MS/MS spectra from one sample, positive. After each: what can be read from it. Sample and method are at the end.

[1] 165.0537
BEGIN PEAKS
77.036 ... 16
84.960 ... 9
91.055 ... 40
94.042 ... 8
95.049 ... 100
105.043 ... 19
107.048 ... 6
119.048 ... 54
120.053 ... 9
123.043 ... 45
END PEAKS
Losses from the precursor: C2H2O to 123.043, CH2O2 to 119.048. Formula candidates: C9H9O3+ 0.87. Assuming C9H9O3+: peaks explained: 123.043 C7H7O2+, 119.048 C8H7O+, 95.049 C6H7O+, 91.055 C7H7+. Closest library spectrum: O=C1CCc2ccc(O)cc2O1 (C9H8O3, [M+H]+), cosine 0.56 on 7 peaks; too weak to name it. Observed at 21 s.

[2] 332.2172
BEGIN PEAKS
101.074 ... 7
110.097 ... 8
128.105 ... 17 [C7H14NO+]
129.105 ... 12
146.057 ... 15
155.120 ... 8
173.127 ... 100 [C8H17N2O2+]
174.129 ... 7
187.145 ... 11
188.070 ... 40
END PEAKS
Likely formula C15H29N3O5 ([M+H]+, ion C15H30N3O5+). A better scan would help confirm this. Observed at 150 s.
Ranked candidates for C15H29N3O5 [M+H]+: Thr-Val-Ile, CCC(C)C(NC(=O)C(NC(=O)C(N)C(C)O)C(C)C)C(=O)O, p=0.17; Thr-Val-Leu, CC(C)CC(NC(=O)C(NC(=O)C(N)C(C)O)C(C)C)C(=O)O, p=0.16; not listed, p=0.67

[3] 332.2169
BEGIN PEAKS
86.097 ... 32 [C5H12N+]
87.101 ... 10
120.081 ... 6
128.108 ... 7
129.106 ... 12
136.076 ... 10
169.066 ... 6
173.127 ... 100 [C8H17N2O2+]
224.097 ... 6
247.080 ... 6
END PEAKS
Best ion formula, uncertain: C15H30N3O5+. Observed at 180 s.
Ranked candidates for C15H29N3O5 [M+H]+: Ser-Leu-Leu, CC(C)CC(NC(=O)C(CC(C)C)NC(=O)C(N)CO)C(=O)O, p=0.15; Ser-Ile-Ile, CCC(C)C(NC(=O)C(NC(=O)C(N)CO)C(C)CC)C(=O)O, p=0.04; Thr-Val-Leu, CC(C)CC(NC(=O)C(NC(=O)C(N)C(C)O)C(C)C)C(=O)O, p=0.04; Ser-Ile-Leu, CCC(C)C(NC(=O)C(N)CO)C(=O)NC(CC(C)C)C(=O)O, p=0.04; Ser-Leu-Ile, CCC(C)C(NC(=O)C(CC(C)C)NC(=O)C(N)CO)C(=O)O, p=0.03; not listed, p=0.70

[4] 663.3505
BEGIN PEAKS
136.076 ... 22 [C8H10NO+]
171.149 ... 7
188.073 ... 5
199.145 ... 14
205.099 ... 7
261.124 ... 5
302.148 ... 100 [C16H20N3O3+]
303.152 ... 21
465.211 ... 16 [C25H29N4O5+]
466.214 ... 6
END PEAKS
[M+H]+ of C35H46N6O7; probably Tynorphin, CC(C)C(N)C(=O)NC(C(=O)NC(Cc1ccc(O)cc1)C(=O)N1CCCC1C(=O)NC(Cc1c[nH]c2ccccc12)C(=O)O)C(C)C or a near isomer. Likely class: Polypeptides. Observed at 225 s.
Ranked candidates for C35H46N6O7 [M+H]+: Tynorphin, CC(C)C(N)C(=O)NC(C(=O)NC(Cc1ccc(O)cc1)C(=O)N1CCCC1C(=O)NC(Cc1c[nH]c2ccccc12)C(=O)O)C(C)C, p=0.75; not listed, p=0.25

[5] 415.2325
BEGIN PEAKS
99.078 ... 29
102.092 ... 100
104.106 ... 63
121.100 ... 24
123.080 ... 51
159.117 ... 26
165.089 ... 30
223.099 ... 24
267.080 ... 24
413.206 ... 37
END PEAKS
Low-mass fragments fit 123.080 C8H11O+, 121.100 C9H13+, 104.106 C5H14NO+. Observed at 260 s.

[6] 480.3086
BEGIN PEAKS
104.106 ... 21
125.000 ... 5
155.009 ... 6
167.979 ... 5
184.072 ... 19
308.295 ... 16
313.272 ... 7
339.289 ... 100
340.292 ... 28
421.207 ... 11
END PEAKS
Ion formula C23H47NO7P+; adduct and structure open. Observed at 395 s.

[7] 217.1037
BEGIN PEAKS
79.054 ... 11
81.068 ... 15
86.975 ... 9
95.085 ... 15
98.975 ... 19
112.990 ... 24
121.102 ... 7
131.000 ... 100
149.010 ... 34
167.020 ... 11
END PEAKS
Low-mass fragments fit 79.054 C6H7+. Observed at 457 s.

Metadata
Species: Mus musculus
Acquired on: maXis
Preparation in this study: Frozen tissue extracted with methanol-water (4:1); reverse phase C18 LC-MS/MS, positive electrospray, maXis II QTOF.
This injection: extract: methanol-water (4:1); latitude and longitude as deposited: 32.88 N, 117.23 W; method: C18 reverse phase, ESI positive, maXis II; sex: male; material: colon; treatment: gavage of labeled Tyr-CA; medium: protein restricted
Title: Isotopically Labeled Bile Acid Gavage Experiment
Keywords: bile acids, stable isotope labeling
Accession: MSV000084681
